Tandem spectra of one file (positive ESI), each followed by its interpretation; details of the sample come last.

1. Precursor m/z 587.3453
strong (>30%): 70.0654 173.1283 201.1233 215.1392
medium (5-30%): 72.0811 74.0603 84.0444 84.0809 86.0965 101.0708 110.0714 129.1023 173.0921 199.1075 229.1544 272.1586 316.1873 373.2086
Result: Fragments with one fitting formula: 173.0921 C7H13N2O3+, 129.1023 C6H13N2O+, 101.0708 C4H9N2O+, 86.0965 C5H12N+, 84.0809 C5H10N+, 84.0444 C4H6NO+, 74.0603 C3H8NO+, 72.0811 C4H10N+, 70.0654 C4H8N+. Possible markers: 86.0965 (leucine or isoleucine immonium), 70.0654 (proline immonium). tR 112 s.

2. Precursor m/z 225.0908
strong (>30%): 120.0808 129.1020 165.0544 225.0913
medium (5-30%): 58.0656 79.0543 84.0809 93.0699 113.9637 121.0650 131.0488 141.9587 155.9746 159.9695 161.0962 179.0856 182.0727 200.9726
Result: Losses from the precursor: CH2O2 to 179.0856. Fragments with one fitting formula: 120.0808 C8H10N+, 93.0699 C7H9+, 84.0809 C5H10N+, 79.0543 C6H7+, 58.0656 C3H8N+. Possible markers: 120.0808 (phenylalanine immonium), 84.0809 (lysine or pipecolate immonium). tR 121 s.

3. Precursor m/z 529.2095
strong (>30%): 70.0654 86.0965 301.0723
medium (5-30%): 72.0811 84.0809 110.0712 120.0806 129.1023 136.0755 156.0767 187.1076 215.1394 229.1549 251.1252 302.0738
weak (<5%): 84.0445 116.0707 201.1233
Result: Fragments with one fitting formula: 129.1023 C6H13N2O+, 120.0806 C8H10N+, 86.0965 C5H12N+, 84.0809 C5H10N+, 72.0811 C4H10N+, 70.0654 C4H8N+. Possible markers: 86.0965 (leucine or isoleucine immonium), 70.0654 (proline immonium). tR 126 s.

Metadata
Species: Mus musculus
Acquired on: Q Exactive
Study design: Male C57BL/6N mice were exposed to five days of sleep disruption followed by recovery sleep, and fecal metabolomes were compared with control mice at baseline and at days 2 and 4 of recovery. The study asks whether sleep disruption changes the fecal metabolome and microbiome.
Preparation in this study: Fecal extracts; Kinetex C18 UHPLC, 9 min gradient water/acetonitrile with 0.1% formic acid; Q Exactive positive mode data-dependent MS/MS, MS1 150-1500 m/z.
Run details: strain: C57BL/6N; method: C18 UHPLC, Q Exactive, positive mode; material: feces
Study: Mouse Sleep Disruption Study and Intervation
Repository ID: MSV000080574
